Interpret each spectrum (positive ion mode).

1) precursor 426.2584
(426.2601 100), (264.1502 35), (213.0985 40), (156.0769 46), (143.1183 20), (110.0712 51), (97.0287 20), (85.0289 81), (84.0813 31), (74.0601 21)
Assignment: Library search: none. No formula scored well. Low-mass fragments fit 156.0769 C6H10N3O2+, 143.1183 C7H15N2O+, 110.0712 C5H8N3+, 97.0287 C5H5O2+, 85.0289 C4H5O2+, 84.0813 C5H10N+, 74.0601 C3H8NO+. Often a marker: 110.0712 (histidine immonium), 84.0813 (lysine or pipecolate immonium); isomers are possible. The spectrum may be mixed. RT 11.6 min. CE 30.

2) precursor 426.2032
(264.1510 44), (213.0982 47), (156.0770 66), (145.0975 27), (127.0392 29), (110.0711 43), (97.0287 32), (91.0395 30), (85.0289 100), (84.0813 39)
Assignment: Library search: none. No formula scored well. Losses from the precursor: C6H10O5 to 264.1510. Low-mass fragments fit 156.0770 C6H10N3O2+, 145.0975 C6H13N2O2+, 127.0392 C6H7O3+, 110.0711 C5H8N3+, 97.0287 C5H5O2+, 91.0395 C3H7O3+, 85.0289 C4H5O2+. Often a marker: 110.0711 (histidine immonium); isomers are possible. The spectrum may be mixed. RT 11.6 min. CE 30.

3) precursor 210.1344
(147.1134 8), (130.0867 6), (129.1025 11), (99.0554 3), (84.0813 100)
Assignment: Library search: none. Candidate ion formulas, none certain: C9H16N5O+ (74% of fragment height). Low-mass fragments fit 147.1134 C6H15N2O2+, 129.1025 C6H13N2O+. RT 11.6 min. CE 30.

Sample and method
Acquired on: Thermo Q Exactive HF hybrid Orbitrap
Preparation in this study: Intestinal content lysed in acetonitrile/methanol/ammonium bicarbonate, protein precipitated with methanol, MTBE liquid-liquid extraction, hydrophilic phase analysed by HILIC ( XBridge BEH Amide) on Q Exactive HF, positive mode.
Study design: Mice of the genetically resistant CBA/J strain were switched for two days to a free L-amino acid diet, a casein diet or vivarium chow, without infection. Small intestinal content metabolomics asks how dietary amino acids change the gut metabolome that supports Salmonella Typhimurium colonization.
Sample: run type: pooled QC; material: Feces; chromatography: HILIC; XBridge BEH Amide (100 x 2.1mm,2.5um)
Dataset: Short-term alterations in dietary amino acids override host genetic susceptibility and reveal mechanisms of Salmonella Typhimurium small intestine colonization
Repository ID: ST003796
